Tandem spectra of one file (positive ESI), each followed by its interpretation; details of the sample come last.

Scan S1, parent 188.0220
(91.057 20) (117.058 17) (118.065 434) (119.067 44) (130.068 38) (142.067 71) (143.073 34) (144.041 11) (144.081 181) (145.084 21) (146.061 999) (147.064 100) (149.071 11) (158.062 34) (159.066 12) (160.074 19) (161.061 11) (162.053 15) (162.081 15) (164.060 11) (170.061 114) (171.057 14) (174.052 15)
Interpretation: Unknown. Eluted at 2.0 min.

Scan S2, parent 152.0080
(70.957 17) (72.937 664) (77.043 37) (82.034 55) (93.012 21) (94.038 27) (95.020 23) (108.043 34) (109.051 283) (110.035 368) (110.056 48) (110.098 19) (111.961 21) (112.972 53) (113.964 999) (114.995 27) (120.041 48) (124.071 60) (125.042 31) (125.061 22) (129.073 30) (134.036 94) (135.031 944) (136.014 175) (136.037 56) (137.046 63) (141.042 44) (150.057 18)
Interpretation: No confident match or formula. Eluted at 1.8 min.

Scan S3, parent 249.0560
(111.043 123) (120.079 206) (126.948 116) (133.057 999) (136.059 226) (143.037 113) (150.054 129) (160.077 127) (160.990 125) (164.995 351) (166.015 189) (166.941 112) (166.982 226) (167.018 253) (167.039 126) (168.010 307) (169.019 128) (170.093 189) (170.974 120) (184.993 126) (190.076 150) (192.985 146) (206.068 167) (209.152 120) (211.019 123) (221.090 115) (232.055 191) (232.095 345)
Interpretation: Unassigned. Eluted at 1.7 min.

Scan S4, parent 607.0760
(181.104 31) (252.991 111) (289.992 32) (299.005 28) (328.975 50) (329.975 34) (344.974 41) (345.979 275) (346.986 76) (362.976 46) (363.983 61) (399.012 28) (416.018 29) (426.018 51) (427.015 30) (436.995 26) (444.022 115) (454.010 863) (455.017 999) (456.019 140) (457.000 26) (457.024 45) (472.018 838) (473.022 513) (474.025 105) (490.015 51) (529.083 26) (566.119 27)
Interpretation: No confident match or formula. Eluted at 1.7 min.

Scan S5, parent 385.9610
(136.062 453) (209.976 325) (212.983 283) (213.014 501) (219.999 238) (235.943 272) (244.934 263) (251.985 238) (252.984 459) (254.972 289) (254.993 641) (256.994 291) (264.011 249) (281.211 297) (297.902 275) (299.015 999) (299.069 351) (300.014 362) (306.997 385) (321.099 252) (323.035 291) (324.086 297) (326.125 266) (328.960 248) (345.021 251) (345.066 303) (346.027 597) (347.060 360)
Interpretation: Low-mass fragments fit 136.062 C5H6N5+. Often a marker: 136.062 (protonated adenine); isomers are possible. Eluted at 1.7 min.

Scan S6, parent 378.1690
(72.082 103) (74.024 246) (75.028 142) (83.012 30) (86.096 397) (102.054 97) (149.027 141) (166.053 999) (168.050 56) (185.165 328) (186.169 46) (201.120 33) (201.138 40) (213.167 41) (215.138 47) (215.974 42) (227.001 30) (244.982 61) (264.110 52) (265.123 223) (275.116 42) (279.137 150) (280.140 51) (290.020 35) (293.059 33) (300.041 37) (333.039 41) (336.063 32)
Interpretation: Reads as metal adduct ion. (p = 0.52). Eluted at 1.9 min.

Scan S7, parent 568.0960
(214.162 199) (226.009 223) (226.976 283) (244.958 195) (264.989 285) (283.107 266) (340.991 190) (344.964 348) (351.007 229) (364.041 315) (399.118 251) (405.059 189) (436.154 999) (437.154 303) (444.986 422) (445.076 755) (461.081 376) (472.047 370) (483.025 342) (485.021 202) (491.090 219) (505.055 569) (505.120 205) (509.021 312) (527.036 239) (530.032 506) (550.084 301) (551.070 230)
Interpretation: Mass differences fit NH3 to 551.070, H2O to 550.084, C3H9N to 509.021. Eluted at 2.0 min.

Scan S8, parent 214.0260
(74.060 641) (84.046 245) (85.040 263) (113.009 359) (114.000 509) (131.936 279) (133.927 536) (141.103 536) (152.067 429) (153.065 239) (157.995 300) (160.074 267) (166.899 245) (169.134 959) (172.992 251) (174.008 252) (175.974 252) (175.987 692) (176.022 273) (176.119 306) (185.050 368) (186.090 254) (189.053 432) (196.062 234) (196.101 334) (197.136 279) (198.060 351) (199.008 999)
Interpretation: No confident match or formula. Eluted at 1.9 min.

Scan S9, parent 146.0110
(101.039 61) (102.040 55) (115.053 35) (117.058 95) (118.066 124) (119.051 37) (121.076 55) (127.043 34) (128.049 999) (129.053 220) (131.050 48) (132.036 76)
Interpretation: Unknown. Eluted at 1.9 min.

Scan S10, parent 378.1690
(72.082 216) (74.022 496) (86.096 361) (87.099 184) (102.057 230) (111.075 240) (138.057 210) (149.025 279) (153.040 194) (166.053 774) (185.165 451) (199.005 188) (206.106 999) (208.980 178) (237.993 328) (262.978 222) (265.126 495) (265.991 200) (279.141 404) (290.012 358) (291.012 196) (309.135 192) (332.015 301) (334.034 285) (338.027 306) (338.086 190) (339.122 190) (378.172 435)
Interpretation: Low-mass fragments fit 86.096 C5H12N+, 72.082 C4H10N+. Often a marker: 86.096 (leucine or isoleucine immonium); isomers are possible. Eluted at 1.9 min.

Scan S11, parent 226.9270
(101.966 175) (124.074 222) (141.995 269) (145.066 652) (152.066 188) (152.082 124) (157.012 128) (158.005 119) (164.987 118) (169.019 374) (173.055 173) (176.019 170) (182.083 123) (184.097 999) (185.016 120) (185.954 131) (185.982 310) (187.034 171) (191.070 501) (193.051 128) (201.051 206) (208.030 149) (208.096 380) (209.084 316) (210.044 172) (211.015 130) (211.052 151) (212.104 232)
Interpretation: Unassigned. Eluted at 1.7 min.

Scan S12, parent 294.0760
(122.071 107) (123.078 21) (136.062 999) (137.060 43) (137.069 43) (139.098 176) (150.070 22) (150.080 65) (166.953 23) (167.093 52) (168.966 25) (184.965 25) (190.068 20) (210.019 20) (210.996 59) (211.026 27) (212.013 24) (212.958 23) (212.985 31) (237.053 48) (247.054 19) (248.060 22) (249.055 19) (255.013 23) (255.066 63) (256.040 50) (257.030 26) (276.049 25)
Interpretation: Low-mass fragments fit 139.098 C6H11N4+, 122.071 C6H8N3+. Candidate ion formulas, none certain: C12H13ClN5O2+ (score 0.46, explains 61%). Eluted at 2.0 min.

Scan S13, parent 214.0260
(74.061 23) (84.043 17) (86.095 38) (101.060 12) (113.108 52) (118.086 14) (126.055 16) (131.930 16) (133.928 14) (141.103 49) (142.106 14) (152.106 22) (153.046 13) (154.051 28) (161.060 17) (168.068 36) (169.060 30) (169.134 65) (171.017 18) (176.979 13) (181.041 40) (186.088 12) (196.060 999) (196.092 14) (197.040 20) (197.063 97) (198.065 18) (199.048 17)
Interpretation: Unassigned. Eluted at 1.9 min.

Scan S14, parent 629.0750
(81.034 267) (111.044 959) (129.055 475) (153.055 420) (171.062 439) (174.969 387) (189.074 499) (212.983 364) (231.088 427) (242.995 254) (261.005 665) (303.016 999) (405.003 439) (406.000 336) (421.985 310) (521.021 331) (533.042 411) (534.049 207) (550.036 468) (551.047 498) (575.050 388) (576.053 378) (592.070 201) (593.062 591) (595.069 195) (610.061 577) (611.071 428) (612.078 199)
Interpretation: Low-mass fragments fit 129.055 C6H9O3+, 81.034 C5H5O+. Eluted at 1.9 min.

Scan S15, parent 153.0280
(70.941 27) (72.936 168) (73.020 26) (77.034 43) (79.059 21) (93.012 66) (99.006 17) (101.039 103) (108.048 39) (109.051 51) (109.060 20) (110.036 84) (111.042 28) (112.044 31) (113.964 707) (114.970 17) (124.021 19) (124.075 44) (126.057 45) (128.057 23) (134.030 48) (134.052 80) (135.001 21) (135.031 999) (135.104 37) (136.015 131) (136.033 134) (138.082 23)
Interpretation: Unknown. Eluted at 1.8 min.

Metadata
Sample origin: Lecanicillium psalliotae
Instrument: Xevo TQ MS
Study design: Pure cultures of the hyperparasitic fungus Lecanicillium psalliotae were grown on different solid substrates (oats, brown rice, white rice, coffee) to compare their metabolite profiles. Runs include blanks and a pooled QC.
Strain: H35
Medium: oats
Data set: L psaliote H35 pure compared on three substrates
